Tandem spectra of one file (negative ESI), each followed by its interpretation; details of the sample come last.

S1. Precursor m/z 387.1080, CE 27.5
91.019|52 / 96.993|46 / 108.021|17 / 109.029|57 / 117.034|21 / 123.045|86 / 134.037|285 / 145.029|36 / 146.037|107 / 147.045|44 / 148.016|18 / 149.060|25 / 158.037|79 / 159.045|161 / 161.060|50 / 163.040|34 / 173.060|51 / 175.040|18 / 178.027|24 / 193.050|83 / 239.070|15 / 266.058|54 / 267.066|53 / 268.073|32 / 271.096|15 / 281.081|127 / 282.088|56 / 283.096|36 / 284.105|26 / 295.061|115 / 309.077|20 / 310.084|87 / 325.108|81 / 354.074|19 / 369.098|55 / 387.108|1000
[M-H]- of C20H20O8; a weak lead is COc1cc(C2C(C(=O)O)C(c3ccc(O)c(OC)c3)C2C(=O)O)ccc1O or something close to it.
Annotated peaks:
387.108 = C20H19O8- precursor
369.098 = C20H17O7-
309.077 = C18H13O5-
266.058 = C16H10O4-•
193.050 = C10H9O4-
175.040 = C10H7O3-
163.040 = C9H7O3-
159.045 = C10H7O2-
158.037 = C10H6O2-•
149.060 = C9H9O2-
147.045 = C9H7O2-
146.037 = C9H6O2-•
145.029 = C9H5O2-
134.037 = C8H6O2-•
123.045 = C7H7O2-
117.034 = C8H5O-
109.029 = C6H5O2-
96.993 = C4HO3-
Ranked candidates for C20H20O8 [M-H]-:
0.22 COc1cc(C2C(C(=O)O)C(c3ccc(O)c(OC)c3)C2C(=O)O)ccc1O
0.18 COc1cc(C2C(C(=O)O)C(C(=O)O)C2c2ccc(O)c(OC)c2)ccc1O
0.60 other

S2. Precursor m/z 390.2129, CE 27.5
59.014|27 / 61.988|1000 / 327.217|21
Composition C18H32NO8-; not identified further.

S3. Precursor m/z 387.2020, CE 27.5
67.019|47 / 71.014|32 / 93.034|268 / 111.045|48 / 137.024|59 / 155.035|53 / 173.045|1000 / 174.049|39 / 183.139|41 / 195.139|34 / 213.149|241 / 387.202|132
Low-mass fragments fit 137.024 C7H5O3-, 93.034 C6H5O-. Commonly read as 93.034 (phenolate), though other structures fit.

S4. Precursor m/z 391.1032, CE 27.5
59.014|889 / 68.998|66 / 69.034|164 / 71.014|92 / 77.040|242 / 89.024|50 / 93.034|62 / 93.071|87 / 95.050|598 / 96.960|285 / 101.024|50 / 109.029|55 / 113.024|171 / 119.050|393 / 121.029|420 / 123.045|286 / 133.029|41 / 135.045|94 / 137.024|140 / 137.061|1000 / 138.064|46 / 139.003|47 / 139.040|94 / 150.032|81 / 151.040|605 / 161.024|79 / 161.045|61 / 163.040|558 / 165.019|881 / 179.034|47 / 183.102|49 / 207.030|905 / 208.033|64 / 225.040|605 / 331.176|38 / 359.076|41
Best ion formula, uncertain: C19H19O9-.
Annotated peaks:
225.040 = C10H9O6-
207.030 = C10H7O5-
179.034 = C9H7O4-
165.019 = C8H5O4-
163.040 = C9H7O3-
161.045 = C6H9O5-
161.024 = C9H5O3-
151.040 = C8H7O3-
139.040 = C7H7O3-
137.061 = C8H9O2-
137.024 = C7H5O3-
135.045 = C8H7O2-
133.029 = C8H5O2-
123.045 = C7H7O2-
121.029 = C7H5O2-
119.050 = C8H7O-
113.024 = C5H5O3-
109.029 = C6H5O2-
101.024 = C4H5O3-
95.050 = C6H7O-
93.071 = C7H9-
93.034 = C6H5O-
89.024 = C3H5O3-
77.040 = C6H5-
71.014 = C3H3O2-
69.034 = C4H5O-
68.998 = C3HO2-
59.014 = C2H3O2-

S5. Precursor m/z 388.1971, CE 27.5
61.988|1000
Best ion formula, uncertain: C18H30NO8-.

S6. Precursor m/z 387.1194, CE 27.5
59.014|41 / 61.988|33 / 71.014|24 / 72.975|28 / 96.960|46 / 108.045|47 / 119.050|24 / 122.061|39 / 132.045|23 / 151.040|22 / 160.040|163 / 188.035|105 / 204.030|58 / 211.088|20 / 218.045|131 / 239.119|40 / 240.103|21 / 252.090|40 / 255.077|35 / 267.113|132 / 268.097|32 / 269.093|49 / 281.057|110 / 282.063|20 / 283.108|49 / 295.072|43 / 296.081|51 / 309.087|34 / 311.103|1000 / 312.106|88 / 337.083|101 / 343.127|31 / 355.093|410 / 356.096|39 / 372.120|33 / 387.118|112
Likely formula C19H20N2O7 ([M-H]-, ion C19H19N2O7-).

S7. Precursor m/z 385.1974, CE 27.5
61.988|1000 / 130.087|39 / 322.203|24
Best ion formula, uncertain: C18H29N2O7-.

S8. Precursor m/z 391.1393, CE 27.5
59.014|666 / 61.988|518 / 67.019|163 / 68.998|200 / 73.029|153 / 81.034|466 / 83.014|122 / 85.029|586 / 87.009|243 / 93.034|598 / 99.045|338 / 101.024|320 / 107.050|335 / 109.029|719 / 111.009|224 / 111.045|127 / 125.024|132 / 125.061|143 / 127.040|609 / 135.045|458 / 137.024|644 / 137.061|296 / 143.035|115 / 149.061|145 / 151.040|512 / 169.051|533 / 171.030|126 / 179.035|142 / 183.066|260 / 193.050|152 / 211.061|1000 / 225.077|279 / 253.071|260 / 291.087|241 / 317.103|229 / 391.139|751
Low-mass fragments fit 151.040 C8H7O3-, 137.024 C7H5O3-, 127.040 C6H7O3-, 125.061 C7H9O2-, 125.024 C6H5O3-, 111.045 C6H7O2-, 111.009 C5H3O3-, 109.029 C6H5O2-, 107.050 C7H7O-, 101.024 C4H5O3-, 99.045 C5H7O2-, 93.034 C6H5O-, 87.009 C3H3O3-, 85.029 C4H5O2-, 83.014 C4H3O2-, 81.034 C5H5O-, 73.029 C3H5O2-, 67.019 C4H3O-, 59.014 C2H3O2-. Commonly read as 137.024 (hydroxybenzoate), 93.034 (phenolate), though other structures fit.

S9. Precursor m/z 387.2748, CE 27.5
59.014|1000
Best ion formula, uncertain: C21H39O6-.
Annotated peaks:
59.014 = C2H3O2-

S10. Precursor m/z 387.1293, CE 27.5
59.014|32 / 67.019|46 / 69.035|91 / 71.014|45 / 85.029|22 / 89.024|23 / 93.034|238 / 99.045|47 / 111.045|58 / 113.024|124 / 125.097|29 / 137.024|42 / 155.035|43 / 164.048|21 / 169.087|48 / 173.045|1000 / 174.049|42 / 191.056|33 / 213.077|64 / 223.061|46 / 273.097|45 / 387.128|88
Likely formula C17H24O10 ([M-H]-, ion C17H23O10-).
Annotated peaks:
387.128 = C17H23O10- precursor
213.077 = C10H13O5-
173.045 = C7H9O5-
169.087 = C9H13O3-
155.035 = C7H7O4-
137.024 = C7H5O3-
113.024 = C5H5O3-
111.045 = C6H7O2-
99.045 = C5H7O2-
93.034 = C6H5O-
71.014 = C3H3O2-
69.035 = C4H5O-
67.019 = C4H3O-

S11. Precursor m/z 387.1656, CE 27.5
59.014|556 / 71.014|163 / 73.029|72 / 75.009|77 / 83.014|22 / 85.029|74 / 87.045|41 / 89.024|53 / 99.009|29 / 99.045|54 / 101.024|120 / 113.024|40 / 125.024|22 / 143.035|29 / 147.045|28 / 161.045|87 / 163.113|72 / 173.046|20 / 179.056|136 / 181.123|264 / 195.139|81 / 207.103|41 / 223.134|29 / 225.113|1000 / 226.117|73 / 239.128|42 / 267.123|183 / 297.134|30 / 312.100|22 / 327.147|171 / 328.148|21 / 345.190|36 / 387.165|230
Best ion formula, uncertain: C18H27O9-.

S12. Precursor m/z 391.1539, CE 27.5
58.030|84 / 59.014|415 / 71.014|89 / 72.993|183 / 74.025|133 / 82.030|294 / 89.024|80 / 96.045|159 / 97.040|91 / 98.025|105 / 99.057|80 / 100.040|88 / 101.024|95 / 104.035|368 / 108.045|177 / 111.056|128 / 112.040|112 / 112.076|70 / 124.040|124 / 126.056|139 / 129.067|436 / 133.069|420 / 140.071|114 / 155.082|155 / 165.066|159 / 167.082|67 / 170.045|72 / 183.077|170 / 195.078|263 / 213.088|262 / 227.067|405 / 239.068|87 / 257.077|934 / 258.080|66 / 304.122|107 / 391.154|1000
Low-mass fragments fit 129.067 C5H9N2O2-, 126.056 C6H8NO2-, 124.040 C6H6NO2-, 112.040 C5H6NO2-, 111.056 C5H7N2O-, 108.045 C6H6NO-, 104.035 C3H6NO3-, 101.024 C4H5O3-, 100.040 C4H6NO2-, 99.057 C4H7N2O-, 98.025 C4H4NO2-, 97.040 C4H5N2O-, 96.045 C5H6NO-, 89.024 C3H5O3-, 82.030 C4H4NO-, 74.025 C2H4NO2-, 72.993 C2HO3-, 71.014 C3H3O2-, 59.014 C2H3O2-, 58.030 C2H4NO-.

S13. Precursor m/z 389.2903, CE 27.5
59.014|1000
Best ion formula, uncertain: C21H41O6-.
Annotated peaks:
59.014 = C2H3O2-

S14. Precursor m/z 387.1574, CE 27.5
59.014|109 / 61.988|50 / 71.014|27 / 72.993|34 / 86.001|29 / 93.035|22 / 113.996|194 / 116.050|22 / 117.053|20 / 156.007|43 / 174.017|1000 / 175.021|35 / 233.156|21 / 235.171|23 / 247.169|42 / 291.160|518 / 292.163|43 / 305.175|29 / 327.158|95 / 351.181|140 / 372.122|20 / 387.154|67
Neutral losses: HCl to 351.181. Low-mass fragments fit 59.014 C2H3O2-.

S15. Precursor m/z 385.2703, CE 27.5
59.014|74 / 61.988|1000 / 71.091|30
Best ion formula, uncertain: C20H37N2O5-.
Annotated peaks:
59.014 = C2H3O2-

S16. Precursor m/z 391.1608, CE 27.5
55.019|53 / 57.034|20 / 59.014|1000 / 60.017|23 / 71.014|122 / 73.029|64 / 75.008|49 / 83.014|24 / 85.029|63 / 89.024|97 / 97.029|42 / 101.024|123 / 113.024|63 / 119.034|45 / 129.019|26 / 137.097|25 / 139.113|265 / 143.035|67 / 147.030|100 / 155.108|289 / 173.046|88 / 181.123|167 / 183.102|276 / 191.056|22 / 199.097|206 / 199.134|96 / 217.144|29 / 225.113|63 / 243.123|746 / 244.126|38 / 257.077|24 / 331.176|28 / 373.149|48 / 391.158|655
Low-mass fragments fit 139.113 C9H15O-, 113.024 C5H5O3-, 101.024 C4H5O3-, 89.024 C3H5O3-, 85.029 C4H5O2-, 73.029 C3H5O2-, 71.014 C3H3O2-, 59.014 C2H3O2-, 55.019 C3H3O-.

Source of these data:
Source given for the study: Osmanthus fragrans
Mass spectrometer: Q Exactive
Dataset: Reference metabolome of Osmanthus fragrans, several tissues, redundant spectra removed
